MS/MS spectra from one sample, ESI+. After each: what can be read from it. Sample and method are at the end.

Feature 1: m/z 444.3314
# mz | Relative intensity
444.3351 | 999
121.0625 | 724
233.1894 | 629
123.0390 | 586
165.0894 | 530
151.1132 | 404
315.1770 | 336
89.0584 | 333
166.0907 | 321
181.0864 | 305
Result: Composition C24H46NO6+; not identified further. This scan alone may not settle the call. Elutes at 627 s.

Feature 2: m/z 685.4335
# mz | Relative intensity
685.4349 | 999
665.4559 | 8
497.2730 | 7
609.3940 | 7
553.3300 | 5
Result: Ion formula probably C42H63NaO4P+. Another ion of the same compound would help confirm this. Elutes at 654 s.

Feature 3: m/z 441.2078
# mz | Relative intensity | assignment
123.0386 | 999 | 
439.2266 | 838 | 
209.0771 | 791 | C9H14NaO4+
179.0656 | 544 | 
255.1207 | 536 | C13H19O5+ loss of C7H15NaO4
277.2163 | 531 | 
223.0936 | 497 | C10H16NaO4+
441.2065 | 485 | C20H34NaO9+ (precursor)
193.0833 | 442 | C9H14NaO3+
221.1179 | 438 | 
Result: C20H34NaO9+; most likely C20H34O9 as [M+Na]+. No structure assigned. This scan alone may not settle the call. Elutes at 685 s.

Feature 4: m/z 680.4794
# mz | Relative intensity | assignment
495.2645 | 999 | C30H40O4P+ loss of C12H27N
551.3271 | 879 | C34H48O4P+ loss of C8H19N
607.3910 | 695 | C38H56O4P+ loss of C4H11N
663.4536 | 491 | C42H64O4P+ loss of NH3
552.3312 | 346 | 
496.2675 | 321 | 
608.3951 | 305 | 
439.2032 | 236 | C26H32O4P+
664.4553 | 186 | 
440.2072 | 66 | 
Result: [M+NH4]+ of C42H63O4P, probably Tris(2,4-di-tert-butylphenyl)phosphate, CC(C)(C)c1ccc(OP(=O)(Oc2ccc(C(C)(C)C)cc2C(C)(C)C)Oc2ccc(C(C)(C)C)cc2C(C)(C)C)c(C(C)(C)C)c1. Likely class: Organic phosphoric acids and derivatives. Elutes at 657 s.
Structure candidates for C42H63O4P [M+NH4]+, most likely first: 0.80 Tris(2,4-di-tert-butylphenyl)phosphate, CC(C)(C)c1ccc(OP(=O)(Oc2ccc(C(C)(C)C)cc2C(C)(C)C)Oc2ccc(C(C)(C)C)cc2C(C)(C)C)c(C(C)(C)C)c1; 0.20 other

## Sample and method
Organism: Homo sapiens
MS platform: maXis
Study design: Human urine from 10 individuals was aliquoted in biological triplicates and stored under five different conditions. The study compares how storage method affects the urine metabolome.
Treatment: shipping simulation
Material: urine
Study: Urine Storage Study 5.16.22
MassIVE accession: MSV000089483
